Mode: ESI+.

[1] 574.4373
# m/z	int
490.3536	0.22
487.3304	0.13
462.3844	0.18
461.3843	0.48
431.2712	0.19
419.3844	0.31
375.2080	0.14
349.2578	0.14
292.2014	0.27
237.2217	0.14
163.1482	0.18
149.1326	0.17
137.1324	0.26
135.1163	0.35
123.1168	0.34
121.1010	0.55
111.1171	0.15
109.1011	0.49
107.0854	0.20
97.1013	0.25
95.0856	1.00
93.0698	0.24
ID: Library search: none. Tentative formulas, best first: C35H61NO3P+, score 0.09. Fragments with one fitting formula: 163.1482 C12H19+, 149.1326 C11H17+, 137.1324 C10H17+, 123.1168 C9H15+, 121.1010 C9H13+, 111.1171 C8H15+, 109.1011 C8H13+, 107.0854 C8H11+, 97.1013 C7H13+, 95.0856 C7H11+, 93.0698 C7H9+. Retention time: 2531 s.

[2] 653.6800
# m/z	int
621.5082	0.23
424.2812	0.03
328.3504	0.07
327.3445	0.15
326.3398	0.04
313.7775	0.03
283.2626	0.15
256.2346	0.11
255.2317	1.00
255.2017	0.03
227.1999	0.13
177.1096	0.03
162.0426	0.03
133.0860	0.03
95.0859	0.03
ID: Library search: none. Tentative formulas, best first: C43H89O3+, score 0.23. Retention time: 2536 s.

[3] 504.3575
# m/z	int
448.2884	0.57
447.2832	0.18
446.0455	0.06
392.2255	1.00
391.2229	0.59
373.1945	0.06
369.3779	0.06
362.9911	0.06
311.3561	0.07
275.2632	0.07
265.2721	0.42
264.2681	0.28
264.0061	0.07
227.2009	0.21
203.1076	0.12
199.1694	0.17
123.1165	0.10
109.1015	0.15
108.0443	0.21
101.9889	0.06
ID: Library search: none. No formula scored well. Fragments with one fitting formula: 123.1165 C9H15+, 109.1015 C8H13+. Retention time: 2543 s.

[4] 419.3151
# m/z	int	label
360.8401	0.04
181.0856	0.17	C10H13O3+
165.1636	0.03
163.0747	0.05	C10H11O2+
149.0232	1.00	C8H5O3+
137.1322	0.04	C10H17+
135.0795	0.03
123.1167	0.09	C9H15+
111.1166	0.04	C8H15+
109.1010	0.09	C8H13+
97.1012	0.04
95.0858	0.06	C7H11+
ID: Ion C26H43O4+, likely [M+H]+ of C26H42O4; structure open. Likely class: Benzene and substituted derivatives. Retention time: 2526 s.
Ranked candidates for C26H42O4 [M+H]+: 0.30 Diisononyl phthalate, CC(C)CCCCCCOC(=O)c1ccccc1C(=O)OCCCCCCC(C)C | 0.03 Octyl decyl phthalate, CCCCCCCCCCOC(=O)c1ccccc1C(=O)OCCCCCCCC | 0.03 Dinonyl phthalate, CCCCCCCCCOC(=O)c1ccccc1C(=O)OCCCCCCCCC | 0.64 none of these

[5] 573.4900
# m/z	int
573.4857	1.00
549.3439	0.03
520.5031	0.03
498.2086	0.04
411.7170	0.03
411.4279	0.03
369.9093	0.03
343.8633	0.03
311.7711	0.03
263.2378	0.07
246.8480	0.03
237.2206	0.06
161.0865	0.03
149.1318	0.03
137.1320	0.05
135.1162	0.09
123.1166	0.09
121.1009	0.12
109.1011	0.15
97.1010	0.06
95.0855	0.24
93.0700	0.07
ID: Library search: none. Tentative formulas, best first: C37H65O4+, score 0.13. Fragments with one fitting formula: 137.1320 C10H17+, 123.1166 C9H15+, 121.1009 C9H13+, 109.1011 C8H13+, 97.1010 C7H13+, 95.0855 C7H11+, 93.0700 C7H9+. Retention time: 2551 s.

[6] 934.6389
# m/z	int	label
846.0958	0.04
791.4729	0.05	C47H67O10+
789.4838	0.03
759.5067	0.03
731.4149	0.10
679.2508	0.03
675.3541	0.16
646.4422	0.04
619.2922	0.14
583.3619	0.14	C35H51O7+
569.2822	0.04
563.2285	0.19
527.2998	0.82	C31H43O7+
521.1169	0.04
471.2374	0.87	C27H35O7+
415.1749	1.00	C23H27O7+
365.1944	0.05	C20H29O6+
219.1738	0.49	C15H23O+
208.0881	0.03
163.1117	0.15	C11H15O+
149.0602	0.08	C9H9O2+
130.0511	0.03
ID: [M+NH4]+ of C56H84O10; best candidate, uncertain: CC(C)(C)c1cc(CCC(=O)OCC(CO)(COC(=O)CCc2cc(C(C)(C)C)c(O)c(C(C)(C)C)c2)COC(=O)CCc2cc(C(C)(C)C)c(O)c(C(C)(C)C)c2)cc(C(C)(C)C)c1O. Retention time: 2590 s.
Ranked candidates for C56H84O10 [M+NH4]+: 0.68 CC(C)(C)c1cc(CCC(=O)OCC(CO)(COC(=O)CCc2cc(C(C)(C)C)c(O)c(C(C)(C)C)c2)COC(=O)CCc2cc(C(C)(C)C)c(O)c(C(C)(C)C)c2)cc(C(C)(C)C)c1O | 0.32 none of these

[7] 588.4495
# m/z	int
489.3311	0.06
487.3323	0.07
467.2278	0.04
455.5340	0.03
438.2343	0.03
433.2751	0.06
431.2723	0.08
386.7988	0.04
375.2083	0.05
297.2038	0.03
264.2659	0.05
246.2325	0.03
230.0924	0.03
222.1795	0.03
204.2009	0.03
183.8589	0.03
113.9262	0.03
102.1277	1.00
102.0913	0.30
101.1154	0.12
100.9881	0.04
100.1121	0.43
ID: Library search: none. No formula scored well. Fragments with one fitting formula: 102.1277 C6H16N+, 100.1121 C6H14N+. Retention time: 2547 s.

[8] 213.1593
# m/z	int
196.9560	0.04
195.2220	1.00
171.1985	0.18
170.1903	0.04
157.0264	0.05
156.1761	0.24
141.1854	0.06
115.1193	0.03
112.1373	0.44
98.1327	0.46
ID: Best ion formula, uncertain: C11H21N2O2+. Much of the strong signal is not assigned to this ion. Retention time: 2587 s.

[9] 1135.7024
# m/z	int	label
504.5129	0.05	C34H66NO+
282.2793	0.12	C18H36NO+
274.0915	0.07	C11H16NO7+
264.2684	1.00	C18H34N+
252.2681	0.11	C17H34N+
167.0337	0.05	C8H7O4+
121.0284	0.05	C7H5O2+
ID: [M+H-H2O]+ of C57H104N2O21; a weak lead is GM3 d18:1/16:0, CCCCCCCCCCCCCC=CC(O)C(COC1OC(CO)C(OC2OC(CO)C(O)C(OC3(C(=O)O)CC(O)C(NC(C)=O)C(C(O)C(O)CO)O3)C2O)C(O)C1O)NC(=O)CCCCCCCCCCCCCCC or something close to it. Likely class: Sphingolipids. Retention time: 2548 s.
Ranked candidates for C57H104N2O21 [M+H-H2O]+: 0.30 GM3 d18:1/16:0, CCCCCCCCCCCCCC=CC(O)C(COC1OC(CO)C(OC2OC(CO)C(O)C(OC3(C(=O)O)CC(O)C(NC(C)=O)C(C(O)C(O)CO)O3)C2O)C(O)C1O)NC(=O)CCCCCCCCCCCCCCC | 0.70 none of these

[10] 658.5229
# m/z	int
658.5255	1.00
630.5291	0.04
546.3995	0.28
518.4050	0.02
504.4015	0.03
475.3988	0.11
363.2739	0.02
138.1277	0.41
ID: Likely inorganic or metal-containing ion. This scan alone may not settle the call. Retention time: 2514 s.

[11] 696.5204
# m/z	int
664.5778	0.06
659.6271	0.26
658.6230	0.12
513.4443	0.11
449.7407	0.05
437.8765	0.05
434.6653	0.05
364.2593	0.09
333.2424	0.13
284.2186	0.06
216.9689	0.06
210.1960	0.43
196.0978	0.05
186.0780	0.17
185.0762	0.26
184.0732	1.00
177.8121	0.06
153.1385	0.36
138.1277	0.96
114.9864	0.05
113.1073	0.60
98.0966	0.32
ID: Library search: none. No formula scored well. Fragments with one fitting formula: 153.1385 C9H17N2+, 138.1277 C9H16N+, 113.1073 C6H13N2+, 98.0966 C6H12N+. Retention time: 2539 s.

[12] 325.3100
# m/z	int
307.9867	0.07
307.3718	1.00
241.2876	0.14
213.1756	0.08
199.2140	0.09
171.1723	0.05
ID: Ion formula C21H41O2+; adduct and structure open. This scan alone may not settle the call. Much of the strong signal is not assigned to this ion. Retention time: 2511 s.

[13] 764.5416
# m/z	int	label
640.4884	0.04
623.5025	0.11	C34H72O7P+
459.3628	0.03
423.6999	0.03
406.6768	0.03
339.2915	0.10
283.2626	0.09	C18H35O2+
255.2318	0.07	C16H31O2+
227.1981	0.06
192.0027	0.12
186.0763	0.04
185.0769	0.11
184.0730	1.00	C5H15NO4P+
159.1142	0.03
147.1176	0.03
135.1173	0.04	C10H15+
120.9656	0.04
109.1010	0.05	C8H13+
105.0697	0.04
95.0855	0.06	C7H11+
93.0698	0.03
91.0543	0.03
ID: A weak lead: PS 34:0, C40H78NO10P, [M+H]+. Retention time: 2594 s.

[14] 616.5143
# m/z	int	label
599.0189	0.04
592.6486	0.04
559.4662	0.06
558.4613	1.00	C34H60N3O3+
493.0305	0.04
448.2425	0.04
420.2362	0.09
364.1753	0.27
363.1711	0.26
331.9278	0.04
328.3167	0.05
314.0848	0.08
307.1103	0.06
259.8894	0.04
227.9138	0.04
142.1296	0.11
141.1272	0.30	C9H17O+
140.1433	0.11	C9H18N+
124.1202	0.16
123.1168	0.69	C9H15+
109.1014	0.08	C8H13+
95.0853	0.07	C7H11+
ID: Best ion formula, uncertain: C36H66N5O3+. This ion alone may not settle the call. Retention time: 2568 s.

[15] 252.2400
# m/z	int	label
252.2435	0.42	C15H30N3+ (precursor)
195.1852	0.17	C12H23N2+
180.1744	0.18	C12H22N+
155.1541	0.06	C9H19N2+
153.1385	0.49	C9H17N2+
140.1434	1.00	C9H18N+
138.1277	0.10	C9H16N+
98.0965	0.05	C6H12N+
ID: Ion C15H30N3+, likely [M+H]+ of C15H29N3; structure open. Retention time: 2546 s.

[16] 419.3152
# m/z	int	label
376.3490	0.10
334.3025	0.05
149.0597	0.06	C9H9O2+
149.0233	1.00	C8H5O3+
137.1324	0.03
123.1168	0.10	C9H15+
111.1171	0.03
109.1011	0.07	C8H13+
97.1011	0.03
95.0857	0.07	C7H11+
ID: Ion C26H43O4+, likely [M+H]+ of C26H42O4; structure open. Likely class: Benzene and substituted derivatives. Retention time: 2591 s.
Ranked candidates for C26H42O4 [M+H]+: 0.30 Diisononyl phthalate, CC(C)CCCCCCOC(=O)c1ccccc1C(=O)OCCCCCCC(C)C | 0.03 Octyl decyl phthalate, CCCCCCCCCCOC(=O)c1ccccc1C(=O)OCCCCCCCC | 0.03 Dinonyl phthalate, CCCCCCCCCOC(=O)c1ccccc1C(=O)OCCCCCCCCC | 0.64 none of these

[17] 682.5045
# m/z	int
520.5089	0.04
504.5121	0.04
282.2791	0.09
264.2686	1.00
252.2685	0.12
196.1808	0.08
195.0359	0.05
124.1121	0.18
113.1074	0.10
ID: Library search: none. No formula scored well. Fragments with one fitting formula: 124.1121 C8H14N+, 113.1074 C6H13N2+. Retention time: 2539 s.

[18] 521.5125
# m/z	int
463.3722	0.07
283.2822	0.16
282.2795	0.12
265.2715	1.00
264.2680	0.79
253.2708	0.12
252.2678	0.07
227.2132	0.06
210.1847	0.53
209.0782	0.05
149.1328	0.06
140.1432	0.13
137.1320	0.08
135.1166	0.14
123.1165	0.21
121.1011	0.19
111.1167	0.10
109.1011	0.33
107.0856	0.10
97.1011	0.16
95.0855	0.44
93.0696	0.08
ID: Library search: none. No formula scored well. Fragments with one fitting formula: 149.1328 C11H17+, 140.1432 C9H18N+, 137.1320 C10H17+, 135.1166 C10H15+, 123.1165 C9H15+, 121.1011 C9H13+, 111.1167 C8H15+, 109.1011 C8H13+, 107.0856 C8H11+, 97.1011 C7H13+, 95.0855 C7H11+, 93.0696 C7H9+. Retention time: 2540 s.

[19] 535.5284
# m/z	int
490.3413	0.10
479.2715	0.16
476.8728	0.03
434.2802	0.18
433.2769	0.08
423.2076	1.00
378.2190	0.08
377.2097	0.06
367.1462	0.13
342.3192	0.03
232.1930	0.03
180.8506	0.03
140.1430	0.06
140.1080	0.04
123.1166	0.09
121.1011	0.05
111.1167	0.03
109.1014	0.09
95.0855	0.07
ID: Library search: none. No formula scored well. Fragments with one fitting formula: 140.1430 C9H18N+, 123.1166 C9H15+, 121.1011 C9H13+, 109.1014 C8H13+, 95.0855 C7H11+. Retention time: 2544 s.

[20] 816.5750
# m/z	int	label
598.0735	0.03
576.0436	0.04
480.2198	0.16
479.2131	0.17
476.7563	0.03
462.2062	0.19
461.2010	0.21
435.1876	0.03
431.2648	0.03
264.2679	0.22	C18H34N+
251.1278	0.03
247.2021	0.03
221.0662	0.03
206.9913	0.03
198.9733	0.06
185.0769	0.07
184.0730	1.00	C5H15NO4P+
176.9922	0.06
142.9492	0.05
125.0000	0.06	C2H6O4P+
124.9371	0.15
119.8509	0.03
ID: Likely the lipid PS 38:2 (C44H82NO10P, [M+H]+). This scan alone may not settle the call. Retention time: 2523 s.

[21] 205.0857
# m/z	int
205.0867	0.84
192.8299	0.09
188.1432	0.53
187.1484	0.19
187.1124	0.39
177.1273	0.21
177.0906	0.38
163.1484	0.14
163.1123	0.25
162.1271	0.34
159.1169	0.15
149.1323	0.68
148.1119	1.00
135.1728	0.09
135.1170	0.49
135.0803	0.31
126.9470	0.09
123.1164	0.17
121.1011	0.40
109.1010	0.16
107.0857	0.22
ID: Best ion formula, uncertain: C12H13O3+. This scan alone may not settle the call. Retention time: 2571 s.

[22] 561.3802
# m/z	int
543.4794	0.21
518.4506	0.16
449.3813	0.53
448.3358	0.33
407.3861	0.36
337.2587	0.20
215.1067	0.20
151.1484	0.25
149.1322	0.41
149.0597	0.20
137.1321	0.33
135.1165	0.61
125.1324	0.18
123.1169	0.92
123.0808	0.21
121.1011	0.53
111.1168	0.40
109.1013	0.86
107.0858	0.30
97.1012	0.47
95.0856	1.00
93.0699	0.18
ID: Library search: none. Tentative formulas, best first: C33H53O7+, score 0.15. Fragments with one fitting formula: 151.1484 C11H19+, 149.1322 C11H17+, 137.1321 C10H17+, 135.1165 C10H15+, 125.1324 C9H17+, 123.1169 C9H15+, 121.1011 C9H13+, 111.1168 C8H15+, 109.1013 C8H13+, 107.0858 C8H11+, 97.1012 C7H13+, 95.0856 C7H11+, 93.0699 C7H9+. Retention time: 2598 s.

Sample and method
Sample origin: Homo sapiens
Acquired on: LTQ Orbitrap Velos
Preparation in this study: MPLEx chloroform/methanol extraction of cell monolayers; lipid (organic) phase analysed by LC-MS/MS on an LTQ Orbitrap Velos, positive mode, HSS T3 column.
Material: primary human airway epithelial cells
Method: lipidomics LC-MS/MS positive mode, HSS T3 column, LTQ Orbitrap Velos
Treatment: mock infection
Time: 12 h
Title: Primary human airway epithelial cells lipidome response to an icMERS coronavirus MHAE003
